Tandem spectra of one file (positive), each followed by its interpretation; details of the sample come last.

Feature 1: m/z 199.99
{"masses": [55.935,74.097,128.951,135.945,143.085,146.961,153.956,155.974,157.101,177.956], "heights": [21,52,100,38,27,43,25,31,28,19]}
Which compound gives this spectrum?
Probably not a sample metabolite as such: iron adduct ion, FeC4H13O3Cl+. Estimated probability 0.94. Retention 244 s.

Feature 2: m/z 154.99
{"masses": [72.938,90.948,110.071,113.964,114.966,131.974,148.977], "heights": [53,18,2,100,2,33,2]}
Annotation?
Reads as inorganic or metal-containing ion. Estimated probability 0.80. Retention 248 s.

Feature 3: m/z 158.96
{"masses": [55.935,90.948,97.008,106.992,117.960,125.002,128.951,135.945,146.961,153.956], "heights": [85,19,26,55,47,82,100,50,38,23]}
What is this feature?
Reads as inorganic or metal-containing ion. Estimated probability 0.80. Retention 245 s.

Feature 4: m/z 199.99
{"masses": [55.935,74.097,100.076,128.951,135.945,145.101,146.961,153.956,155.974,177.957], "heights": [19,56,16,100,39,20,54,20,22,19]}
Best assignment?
Probably not a sample metabolite as such: iron adduct ion, FeC4H13O3Cl+. Estimated probability 0.94. Retention 249 s.

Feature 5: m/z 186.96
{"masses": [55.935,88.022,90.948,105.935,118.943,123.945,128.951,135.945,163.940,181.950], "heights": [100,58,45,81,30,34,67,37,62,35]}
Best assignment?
Reads as inorganic or metal-containing ion. Estimated probability 0.80. Retention 245 s.

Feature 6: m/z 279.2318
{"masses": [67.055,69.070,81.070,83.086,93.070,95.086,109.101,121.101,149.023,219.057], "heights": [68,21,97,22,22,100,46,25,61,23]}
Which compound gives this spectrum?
Fragments with one fitting formula: 121.101 C9H13+, 109.101 C8H13+, 95.086 C7H11+, 81.070 C6H9+, 67.055 C5H7+. Retention 241 s.

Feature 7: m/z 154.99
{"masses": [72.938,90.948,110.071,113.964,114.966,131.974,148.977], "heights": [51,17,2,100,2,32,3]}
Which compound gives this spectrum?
Reads as inorganic or metal-containing ion. Estimated probability 0.80. Retention 241 s.

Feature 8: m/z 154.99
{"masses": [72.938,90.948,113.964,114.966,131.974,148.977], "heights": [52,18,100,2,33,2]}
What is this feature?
Reads as inorganic or metal-containing ion. Estimated probability 0.80. Retention 244 s.

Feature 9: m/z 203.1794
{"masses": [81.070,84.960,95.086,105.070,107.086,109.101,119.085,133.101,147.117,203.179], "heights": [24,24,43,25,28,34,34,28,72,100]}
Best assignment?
Fragments with one fitting formula: 133.101 C10H13+, 119.085 C9H11+, 109.101 C8H13+, 107.086 C8H11+, 95.086 C7H11+. Retention 239 s.

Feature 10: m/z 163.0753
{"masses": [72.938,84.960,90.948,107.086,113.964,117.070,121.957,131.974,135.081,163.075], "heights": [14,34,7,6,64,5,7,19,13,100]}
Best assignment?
Fragments with one fitting formula: 135.081 C9H11O+, 117.070 C9H9+, 107.086 C8H11+. Retention 251 s.

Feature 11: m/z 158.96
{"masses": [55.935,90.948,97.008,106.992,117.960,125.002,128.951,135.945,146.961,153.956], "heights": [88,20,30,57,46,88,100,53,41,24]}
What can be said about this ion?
Reads as inorganic or metal-containing ion. Estimated probability 0.80. Retention 241 s.

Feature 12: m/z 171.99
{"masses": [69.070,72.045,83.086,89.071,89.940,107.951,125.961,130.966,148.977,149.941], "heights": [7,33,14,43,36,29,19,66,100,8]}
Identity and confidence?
Reads as inorganic or metal-containing ion. Estimated probability 0.80. Retention 247 s.

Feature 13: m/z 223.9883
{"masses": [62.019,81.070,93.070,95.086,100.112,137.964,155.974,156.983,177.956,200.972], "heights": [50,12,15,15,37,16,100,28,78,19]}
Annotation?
Reads as inorganic or metal-containing ion. Estimated probability 0.80. Retention 245 s.

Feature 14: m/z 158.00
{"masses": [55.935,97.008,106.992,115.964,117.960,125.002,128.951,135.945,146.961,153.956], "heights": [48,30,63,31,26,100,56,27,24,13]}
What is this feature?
Reads as inorganic or metal-containing ion. Estimated probability 0.80. Retention 245 s.

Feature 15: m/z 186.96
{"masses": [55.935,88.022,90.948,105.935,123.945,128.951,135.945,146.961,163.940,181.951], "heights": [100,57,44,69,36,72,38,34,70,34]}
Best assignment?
Reads as inorganic or metal-containing ion. Estimated probability 0.80. Retention 238 s.

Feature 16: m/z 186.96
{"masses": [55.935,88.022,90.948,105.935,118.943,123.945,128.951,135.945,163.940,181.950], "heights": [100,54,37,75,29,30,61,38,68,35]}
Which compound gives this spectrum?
Reads as inorganic or metal-containing ion. Estimated probability 0.80. Retention 241 s.

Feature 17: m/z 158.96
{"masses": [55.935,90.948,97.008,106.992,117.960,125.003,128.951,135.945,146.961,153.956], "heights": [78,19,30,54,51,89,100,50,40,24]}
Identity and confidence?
Reads as inorganic or metal-containing ion. Estimated probability 0.80. Retention 248 s.

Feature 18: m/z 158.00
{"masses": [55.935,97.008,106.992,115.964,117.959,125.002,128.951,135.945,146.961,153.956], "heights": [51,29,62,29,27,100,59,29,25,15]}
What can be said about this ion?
Reads as inorganic or metal-containing ion. Estimated probability 0.80. Retention 242 s.

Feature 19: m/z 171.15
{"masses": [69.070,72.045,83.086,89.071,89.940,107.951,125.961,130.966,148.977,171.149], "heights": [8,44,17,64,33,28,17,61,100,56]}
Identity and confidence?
Fragments with one fitting formula: 89.071 C3H9N2O+, 83.086 C6H11+, 72.045 C3H6NO+, 69.070 C5H9+. Retention 248 s.

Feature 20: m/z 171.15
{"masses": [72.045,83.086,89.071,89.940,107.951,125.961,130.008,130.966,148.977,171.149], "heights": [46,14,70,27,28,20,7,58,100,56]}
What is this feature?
Fragments with one fitting formula: 89.071 C3H9N2O+, 83.086 C6H11+, 72.045 C3H6NO+. Retention 239 s.

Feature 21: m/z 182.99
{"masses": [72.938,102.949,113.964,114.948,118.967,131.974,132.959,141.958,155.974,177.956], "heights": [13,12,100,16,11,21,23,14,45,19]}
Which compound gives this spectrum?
Reads as inorganic or metal-containing ion. Estimated probability 0.80. Retention 239 s.

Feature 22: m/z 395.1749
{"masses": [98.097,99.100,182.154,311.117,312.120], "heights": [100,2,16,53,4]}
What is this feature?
Fragments with one fitting formula: 98.097 C6H12N+. Retention 243 s.

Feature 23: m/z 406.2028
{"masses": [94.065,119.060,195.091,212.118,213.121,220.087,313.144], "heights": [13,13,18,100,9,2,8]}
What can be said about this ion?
Fragments with one fitting formula: 119.060 C7H7N2+, 94.065 C6H8N+. Retention 248 s.

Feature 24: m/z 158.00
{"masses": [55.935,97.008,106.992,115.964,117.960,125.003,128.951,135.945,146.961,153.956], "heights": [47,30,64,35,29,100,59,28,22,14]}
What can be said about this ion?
Reads as inorganic or metal-containing ion. Estimated probability 0.80. Retention 249 s.

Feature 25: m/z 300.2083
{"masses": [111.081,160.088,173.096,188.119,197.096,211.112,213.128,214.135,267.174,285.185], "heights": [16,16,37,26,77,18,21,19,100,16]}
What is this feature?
Probably not a sample metabolite as such: calcium adduct ion, CaC14H32N2O2+. Estimated probability 0.53. Retention 250 s.

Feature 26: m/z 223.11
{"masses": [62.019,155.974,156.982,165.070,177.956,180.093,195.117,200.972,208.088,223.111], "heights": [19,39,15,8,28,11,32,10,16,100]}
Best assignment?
Unassigned. Retention 239 s.

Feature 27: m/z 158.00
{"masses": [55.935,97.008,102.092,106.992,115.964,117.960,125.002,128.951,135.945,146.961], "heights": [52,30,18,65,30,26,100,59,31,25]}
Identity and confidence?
Reads as inorganic or metal-containing ion. Estimated probability 0.80. Retention 238 s.

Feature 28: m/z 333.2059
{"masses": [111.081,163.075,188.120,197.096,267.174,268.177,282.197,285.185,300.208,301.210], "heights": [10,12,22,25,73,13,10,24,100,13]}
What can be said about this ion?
Fragments with one fitting formula: 111.081 C7H11O+. Retention 238 s.

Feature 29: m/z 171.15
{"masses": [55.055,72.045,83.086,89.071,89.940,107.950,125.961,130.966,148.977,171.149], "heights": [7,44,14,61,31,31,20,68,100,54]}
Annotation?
Fragments with one fitting formula: 89.071 C3H9N2O+, 83.086 C6H11+, 72.045 C3H6NO+. Retention 242 s.

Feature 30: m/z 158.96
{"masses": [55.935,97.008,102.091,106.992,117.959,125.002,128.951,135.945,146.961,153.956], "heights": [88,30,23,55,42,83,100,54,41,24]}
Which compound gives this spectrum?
Reads as inorganic or metal-containing ion. Estimated probability 0.80. Retention 238 s.

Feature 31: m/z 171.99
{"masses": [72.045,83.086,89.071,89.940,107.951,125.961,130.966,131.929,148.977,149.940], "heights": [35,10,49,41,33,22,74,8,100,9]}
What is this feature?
Reads as inorganic or metal-containing ion. Estimated probability 0.80. Retention 240 s.

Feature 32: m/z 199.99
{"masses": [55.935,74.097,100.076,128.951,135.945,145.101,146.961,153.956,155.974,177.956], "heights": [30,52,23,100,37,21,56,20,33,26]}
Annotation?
Probably not a sample metabolite as such: iron adduct ion, FeC4H13O3Cl+. Estimated probability 0.94. Retention 240 s.

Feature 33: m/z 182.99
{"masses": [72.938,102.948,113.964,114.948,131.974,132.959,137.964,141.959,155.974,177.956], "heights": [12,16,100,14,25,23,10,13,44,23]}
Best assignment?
Reads as inorganic or metal-containing ion. Estimated probability 0.80. Retention 243 s.

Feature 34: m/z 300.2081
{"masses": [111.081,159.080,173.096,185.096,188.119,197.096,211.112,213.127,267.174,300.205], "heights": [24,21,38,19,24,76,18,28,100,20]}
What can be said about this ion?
Probably not a sample metabolite as such: calcium adduct ion, CaC14H32N2O2+. Estimated probability 0.53. Retention 238 s.

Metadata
Sample origin: Euphorbiaceae
Mass spectrometer: Q-Exactive Plus
Preparation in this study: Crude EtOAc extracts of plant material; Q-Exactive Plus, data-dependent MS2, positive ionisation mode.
Material: plant crude extract
Setting: New Caledonia
Method: Q-Exactive Plus, ddMS2, positive mode
Extract: ethyl acetate
Study: New Caledonian Euphorbiaceae part1
